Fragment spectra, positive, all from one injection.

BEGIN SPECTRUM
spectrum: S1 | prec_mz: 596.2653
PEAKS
126.0257(146)
208.0672(113)
227.1462(119)
319.2446(144)
337.2549(462)
338.2586(128)
462.2690(999) "C22H40NO9+"
463.2719(314)
464.2697(75)
480.2787(79)
END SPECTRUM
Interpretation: Tentatively 3-Sulfocholyltaurine, CC(CCC(=O)NCCS(=O)(=O)O)C1CCC2C3C(O)CC4CC(OS(=O)(=O)O)CCC4(C)C3CC(O)C12C or a related isomer (C26H45NO10S2, [M+H]+). Likely class: Steroids and steroid derivatives. Eluted at 4.1 min.
Ranked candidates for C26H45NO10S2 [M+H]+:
3-Sulfocholyltaurine, CC(CCC(=O)NCCS(=O)(=O)O)C1CCC2C3C(O)CC4CC(OS(=O)(=O)O)CCC4(C)C3CC(O)C12C, p=40%
CC(CCC(=O)NCCS(=O)(=O)O)C1CCC2C3C(OS(=O)(=O)O)CC4CC(O)CCC4(C)C3CC(O)C12C, p=13%
CC(CCC(=O)NCCS(=O)(=O)O)C1CCC2C3C(OS(=O)(=O)O)C(O)C4CC(O)CCC4(C)C3CCC12C, p=6%
other, p=41%

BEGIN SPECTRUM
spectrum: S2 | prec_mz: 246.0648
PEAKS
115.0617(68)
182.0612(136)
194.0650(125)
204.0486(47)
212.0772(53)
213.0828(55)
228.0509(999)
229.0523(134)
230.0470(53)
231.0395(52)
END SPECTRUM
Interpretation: No formula scored well. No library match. Eluted at 4.4 min.

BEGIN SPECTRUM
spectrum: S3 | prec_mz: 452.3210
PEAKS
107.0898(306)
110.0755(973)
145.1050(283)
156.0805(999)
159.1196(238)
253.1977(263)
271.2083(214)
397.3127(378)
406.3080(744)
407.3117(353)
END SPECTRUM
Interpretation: No formula scored well. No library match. Eluted at 4.6 min.

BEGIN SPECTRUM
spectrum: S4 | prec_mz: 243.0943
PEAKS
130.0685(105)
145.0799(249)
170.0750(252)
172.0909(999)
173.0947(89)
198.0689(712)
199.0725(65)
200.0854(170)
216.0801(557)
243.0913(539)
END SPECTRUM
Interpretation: Ranked ion formulas (unconfirmed): C9H15N4O2S+, score 0.35. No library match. Eluted at 3.8 min.

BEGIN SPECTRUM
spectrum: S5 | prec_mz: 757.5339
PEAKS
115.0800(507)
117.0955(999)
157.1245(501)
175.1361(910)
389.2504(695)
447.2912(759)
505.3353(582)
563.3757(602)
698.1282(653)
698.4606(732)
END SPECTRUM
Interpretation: Losses from the precursor: C3H9N to 698.4606. No formula scored well. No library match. Eluted at 9.4 min.

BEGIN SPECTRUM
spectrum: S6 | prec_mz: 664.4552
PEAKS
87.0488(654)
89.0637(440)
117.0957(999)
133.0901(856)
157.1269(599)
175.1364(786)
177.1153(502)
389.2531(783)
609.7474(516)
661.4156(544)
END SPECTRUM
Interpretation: Ion formula probably C30H66NO14+. The call may need more than this one scan. Eluted at 9.2 min.

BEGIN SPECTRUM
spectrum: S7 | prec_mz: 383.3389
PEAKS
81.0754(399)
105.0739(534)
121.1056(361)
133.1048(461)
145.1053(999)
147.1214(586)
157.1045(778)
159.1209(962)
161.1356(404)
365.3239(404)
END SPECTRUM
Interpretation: No formula scored well. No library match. Eluted at 6.7 min.

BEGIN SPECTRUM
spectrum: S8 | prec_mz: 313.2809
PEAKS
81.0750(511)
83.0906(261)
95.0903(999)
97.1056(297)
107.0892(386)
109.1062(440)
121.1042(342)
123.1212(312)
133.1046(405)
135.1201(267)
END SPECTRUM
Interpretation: No formula scored well. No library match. Eluted at 7.8 min.

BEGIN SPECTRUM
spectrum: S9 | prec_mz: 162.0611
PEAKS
89.0433(157) "C4H9S+ loss of C2H3NO2"
92.0546(23) "C3H10NS+ loss of C3H2O2"
116.0533(442) "C5H10NS+ loss of CH2O2"
117.0575(31)
120.0486(69) "C4H10NOS+ loss of C2H2O"
129.0476(16)
134.0636(36) "C5H12NOS+ loss of CO"
144.0482(195) "C6H10NOS+ loss of H2O"
145.0513(17)
162.0585(999) "C6H12NO2S+ precursor"
END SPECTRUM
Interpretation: C6H12NO2S+; most likely C6H11NO2S as [M+H]+. No structure assigned. Eluted at 3.4 min.

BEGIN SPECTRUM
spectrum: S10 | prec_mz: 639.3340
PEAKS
116.0746(295)
236.1156(366) "C9H18NO6+"
263.1418(999) "C14H19N2O3+"
265.1573(340) "C14H21N2O3+"
293.1522(305) "C15H21N2O4+"
295.1680(490) "C15H23N2O4+"
313.1791(632)
323.1623(352) "C16H23N2O5+"
331.1895(467)
341.1727(353) "C16H25N2O6+"
END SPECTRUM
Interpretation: Ion formula probably C30H47N4O11+. Eluted at 3.6 min.
Ranked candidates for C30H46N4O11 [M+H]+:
CC(C)CC(NC(=O)C(NCC(=O)C(O)C(O)C(O)CO)C(C)O)C(=O)NC(Cc1ccccc1)C(=O)N1CCCC1C(=O)O (in silico), p=14%
other, p=86%

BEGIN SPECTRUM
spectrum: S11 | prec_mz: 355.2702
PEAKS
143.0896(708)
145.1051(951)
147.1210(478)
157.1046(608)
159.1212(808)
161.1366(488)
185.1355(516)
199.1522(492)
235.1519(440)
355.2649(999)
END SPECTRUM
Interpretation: Ranked ion formulas (unconfirmed): C21H39O2S+, score 0.68. Assuming C21H39O2S+: fragment formulas: 199.1522 C12H23S+, 185.1355 C11H21S+, 161.1366 C9H21S+, 159.1212 C9H19S+, 157.1046 C9H17S+, 147.1210 C8H19S+, 145.1051 C8H17S+, 143.0896 C8H15S+. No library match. Eluted at 5.1 min.

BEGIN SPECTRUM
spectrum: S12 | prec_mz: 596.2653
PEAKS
126.0260(159)
208.0670(124) "C7H14NO4S+"
227.1464(127)
319.2446(146)
337.2552(468)
338.2588(131)
462.2690(999)
463.2722(303)
464.2693(73)
480.2790(80)
END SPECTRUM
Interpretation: Tentatively 3-Sulfocholyltaurine, CC(CCC(=O)NCCS(=O)(=O)O)C1CCC2C3C(O)CC4CC(OS(=O)(=O)O)CCC4(C)C3CC(O)C12C or a related isomer (C26H45NO10S2, [M+H]+). Likely class: Steroids and steroid derivatives. Eluted at 4.1 min.
Ranked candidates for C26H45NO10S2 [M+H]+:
3-Sulfocholyltaurine, CC(CCC(=O)NCCS(=O)(=O)O)C1CCC2C3C(O)CC4CC(OS(=O)(=O)O)CCC4(C)C3CC(O)C12C, p=40%
CC(CCC(=O)NCCS(=O)(=O)O)C1CCC2C3C(OS(=O)(=O)O)CC4CC(O)CCC4(C)C3CC(O)C12C, p=13%
CC(CCC(=O)NCCS(=O)(=O)O)C1CCC2C3C(OS(=O)(=O)O)C(O)C4CC(O)CCC4(C)C3CCC12C, p=6%
other, p=41%

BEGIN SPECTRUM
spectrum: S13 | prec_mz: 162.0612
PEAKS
89.0443(146)
92.0546(21) "C3H10NS+ loss of C3H2O2"
94.0703(15)
105.0499(17)
116.0536(394) "C5H10NS+ loss of CH2O2"
120.0488(76) "C4H10NOS+ loss of C2H2O"
134.0633(26) "C5H12NOS+ loss of CO"
144.0487(218) "C6H10NOS+ loss of H2O"
145.0518(23)
162.0590(999) "C6H12NO2S+ precursor"
END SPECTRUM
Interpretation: C6H12NO2S+; most likely C6H11NO2S as [M+H]+. No structure assigned. Eluted at 3.4 min.

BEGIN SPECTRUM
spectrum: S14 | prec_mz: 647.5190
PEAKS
95.0897(64)
109.1059(52)
135.1208(51)
243.2133(47) "C18H27+"
261.2247(194) "C18H29O+"
262.2298(54)
279.2347(999) "C18H31O2+"
280.2384(226)
297.2458(257) "C18H33O3+"
298.2498(71)
END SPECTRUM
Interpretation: Ion formula probably C36H71O9+. Eluted at 6.3 min.

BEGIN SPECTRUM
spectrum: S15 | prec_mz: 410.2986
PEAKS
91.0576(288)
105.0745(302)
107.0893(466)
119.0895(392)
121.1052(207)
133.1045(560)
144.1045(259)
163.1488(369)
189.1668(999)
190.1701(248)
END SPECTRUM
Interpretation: No formula scored well. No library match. Eluted at 5.7 min.

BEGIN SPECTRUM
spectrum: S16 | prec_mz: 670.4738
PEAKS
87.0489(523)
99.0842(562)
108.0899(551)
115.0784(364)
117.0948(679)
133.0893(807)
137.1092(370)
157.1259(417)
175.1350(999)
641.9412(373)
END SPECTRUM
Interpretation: No formula scored well. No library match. Eluted at 8.5 min.

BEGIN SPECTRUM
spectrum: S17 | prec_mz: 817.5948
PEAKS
159.1207(61)
337.2547(143) "C24H33O+"
338.2589(37)
355.2654(999) "C24H35O2+"
356.2686(269)
357.2718(32)
373.2760(853) "C24H37O3+"
374.2794(250)
391.2865(284) "C24H39O4+"
392.2898(84)
END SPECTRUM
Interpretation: Ion formula probably C48H81O10+. This scan alone may not settle the call. Eluted at 5.2 min.
Ranked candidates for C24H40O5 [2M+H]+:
Muricholic acid, CC(CCC(=O)O)C1CCC2C3C(O)C(O)C4CC(O)CCC4(C)C3CCC12C, p=30%
CC(CCC(=O)O)C1CCC2C3C(O)CC4CC(O)CCC4(C)C3C(O)CC12C, p=5%
other, p=65%

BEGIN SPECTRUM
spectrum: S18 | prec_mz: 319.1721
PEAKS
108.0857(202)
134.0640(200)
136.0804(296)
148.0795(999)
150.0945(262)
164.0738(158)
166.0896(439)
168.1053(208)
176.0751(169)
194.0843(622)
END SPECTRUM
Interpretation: Ranked ion formulas (unconfirmed): C14H27N2O4S+, score 0.20. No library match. Eluted at 4.2 min.

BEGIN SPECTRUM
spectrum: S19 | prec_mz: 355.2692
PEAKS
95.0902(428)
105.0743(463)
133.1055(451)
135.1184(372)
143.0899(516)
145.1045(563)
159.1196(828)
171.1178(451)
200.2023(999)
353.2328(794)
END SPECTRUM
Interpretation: No formula scored well. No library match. Eluted at 4.9 min.

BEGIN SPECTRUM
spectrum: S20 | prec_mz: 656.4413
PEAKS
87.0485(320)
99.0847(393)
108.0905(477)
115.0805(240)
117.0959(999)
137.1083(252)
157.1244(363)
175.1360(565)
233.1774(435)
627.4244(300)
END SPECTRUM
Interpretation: No formula scored well. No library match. Eluted at 8.0 min.

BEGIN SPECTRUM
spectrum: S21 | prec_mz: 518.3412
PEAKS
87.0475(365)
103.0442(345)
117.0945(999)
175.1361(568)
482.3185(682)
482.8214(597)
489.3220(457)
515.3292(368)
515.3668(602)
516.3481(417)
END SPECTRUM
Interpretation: Losses from the precursor: 2 H2O to 482.3185. No formula scored well. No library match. Eluted at 7.1 min.

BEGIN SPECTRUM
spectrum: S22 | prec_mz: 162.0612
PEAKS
89.0428(184) "C4H9S+ loss of C2H3NO2"
90.0446(27)
92.0557(30)
105.0506(19)
116.0537(476) "C5H10NS+ loss of CH2O2"
120.0474(62) "C4H10NOS+ loss of C2H2O"
129.0474(20)
144.0479(226) "C6H10NOS+ loss of H2O"
145.0539(24)
162.0585(999) "C6H12NO2S+ precursor"
END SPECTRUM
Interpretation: C6H12NO2S+; most likely C6H11NO2S as [M+H]+. No structure assigned. Eluted at 3.3 min.

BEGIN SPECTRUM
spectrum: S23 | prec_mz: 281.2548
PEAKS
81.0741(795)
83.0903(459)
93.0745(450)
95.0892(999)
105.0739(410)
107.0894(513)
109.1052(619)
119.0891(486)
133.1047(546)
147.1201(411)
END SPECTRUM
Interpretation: No formula scored well. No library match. Eluted at 6.8 min.

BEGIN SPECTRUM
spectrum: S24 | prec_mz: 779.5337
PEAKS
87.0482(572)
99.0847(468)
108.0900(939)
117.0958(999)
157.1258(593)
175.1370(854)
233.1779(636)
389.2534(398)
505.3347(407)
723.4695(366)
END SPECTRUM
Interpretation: Losses from the precursor: C4H8 to 723.4695. No formula scored well. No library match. Eluted at 9.0 min.

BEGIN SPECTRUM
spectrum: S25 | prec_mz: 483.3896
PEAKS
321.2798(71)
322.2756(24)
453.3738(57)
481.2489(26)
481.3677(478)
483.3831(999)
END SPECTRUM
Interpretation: Ranked ion formulas (unconfirmed): C32H51O3+, score 0.09. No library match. Eluted at 8.2 min.

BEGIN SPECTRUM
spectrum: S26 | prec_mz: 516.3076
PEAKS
126.0258(999)
159.1207(233) "C9H19S+"
161.1363(244) "C9H21S+"
208.0668(208) "C7H14NO4S+"
319.2440(228) "C24H31+"
337.2549(679)
355.2651(272) "C24H35O2+"
462.2688(673) "C26H40NO4S+ loss of 3 H2O"
463.2714(215)
480.2786(261) "C26H42NO5S+ loss of 2 H2O"
END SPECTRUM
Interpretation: The ion is C26H46NO7S+. Likely class: Steroids and steroid derivatives. Eluted at 4.2 min.

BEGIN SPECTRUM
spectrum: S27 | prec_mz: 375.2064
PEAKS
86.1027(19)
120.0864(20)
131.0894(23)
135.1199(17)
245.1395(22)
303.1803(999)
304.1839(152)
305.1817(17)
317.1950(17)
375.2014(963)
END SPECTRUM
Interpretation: Ion formula probably C19H27N4O4+. This scan alone may not settle the call. Eluted at 3.9 min.

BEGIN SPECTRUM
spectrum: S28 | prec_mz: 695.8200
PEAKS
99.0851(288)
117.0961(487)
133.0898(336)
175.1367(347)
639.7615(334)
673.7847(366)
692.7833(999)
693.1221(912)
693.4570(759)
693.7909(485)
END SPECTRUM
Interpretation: Losses from the precursor: C4H8 to 639.7615. No formula scored well. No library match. Eluted at 9.5 min.

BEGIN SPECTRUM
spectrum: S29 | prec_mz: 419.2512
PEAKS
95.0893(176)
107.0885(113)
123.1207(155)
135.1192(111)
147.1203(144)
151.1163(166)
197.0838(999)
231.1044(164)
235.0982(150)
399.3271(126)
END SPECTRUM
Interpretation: No formula scored well. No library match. Eluted at 7.0 min.

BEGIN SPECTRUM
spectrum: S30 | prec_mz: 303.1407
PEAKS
124.0803(209)
146.0633(537) "C6H12NOS+"
148.0792(321) "C6H14NOS+"
180.1063(241) "C7H18NO2S+"
212.1104(214) "C11H18NOS+ loss of C2H5NO3"
229.1366(504) "C11H21N2OS+ loss of C2H2O3"
243.1144(195)
255.1172(418) "C12H19N2O2S+ loss of CH4O2"
257.1314(999) "C12H21N2O2S+ loss of CH2O2"
258.1368(184)
END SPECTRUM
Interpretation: Ion formula probably C13H23N2O4S+. This scan alone may not settle the call. Eluted at 4.2 min.

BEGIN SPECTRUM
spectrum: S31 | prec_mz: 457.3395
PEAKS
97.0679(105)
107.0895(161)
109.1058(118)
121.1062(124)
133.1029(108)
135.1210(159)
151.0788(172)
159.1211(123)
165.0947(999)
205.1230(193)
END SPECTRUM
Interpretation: Ion formula probably C23H45N4O5+. The call may need more than this one scan. Much of the strong signal is not assigned to this ion. Eluted at 7.0 min.

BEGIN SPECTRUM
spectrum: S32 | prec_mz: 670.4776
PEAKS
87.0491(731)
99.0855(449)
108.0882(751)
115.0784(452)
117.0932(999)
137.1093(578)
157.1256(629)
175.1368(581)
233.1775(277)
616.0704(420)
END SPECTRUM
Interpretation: No formula scored well. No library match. Eluted at 8.4 min.

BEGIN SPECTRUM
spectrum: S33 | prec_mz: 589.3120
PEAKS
299.1418(263) "C17H19N2O3+"
348.2096(206) "C22H26N3O+"
392.1989(127) "C23H26N3O3+"
406.2140(183) "C24H28N3O3+"
421.2375(181)
464.2196(872) "C26H30N3O5+"
465.2254(770)
466.2342(999) "C26H32N3O5+"
467.2372(219)
589.3032(242) "C33H41N4O6+ precursor"
END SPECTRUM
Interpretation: C33H41N4O6+; most likely C33H40N4O6 as [M+H]+. No structure assigned. Likely class: Tetrapyrroles and derivatives. Eluted at 4.9 min.
Ranked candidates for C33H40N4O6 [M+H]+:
CC=C1C(=CC2=NC(=Cc3[nH]c(CC4NC(=O)C(CC)=C4C)c(C)c3CCC(=O)O)C(CCC(=O)O)=C2C)NC(=O)C1C (in silico), p=13%
other, p=87%

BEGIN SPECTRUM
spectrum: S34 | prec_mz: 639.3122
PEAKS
345.1465(999) "C18H21N2O5+"
346.1521(309)
347.1588(86)
470.2274(107)
471.2340(68)
472.2467(255)
473.2472(49)
514.2260(47)
516.2336(39)
639.3027(68) "C33H43N4O9+ precursor"
END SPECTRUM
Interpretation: Ion formula probably C33H43N4O9+. Eluted at 4.4 min.

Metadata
Species: Mus musculus
Mass spectrometer: impact
Infection phase: post
Health: healthy
Latitude and longitude as deposited: 32.84 N, 117.26 W
Method: LC-MS C18 positive ESI, maXis Impact
Material: feces
Time: day 14 post-infection
Treatment: uninfected control
Extract: 50% methanol
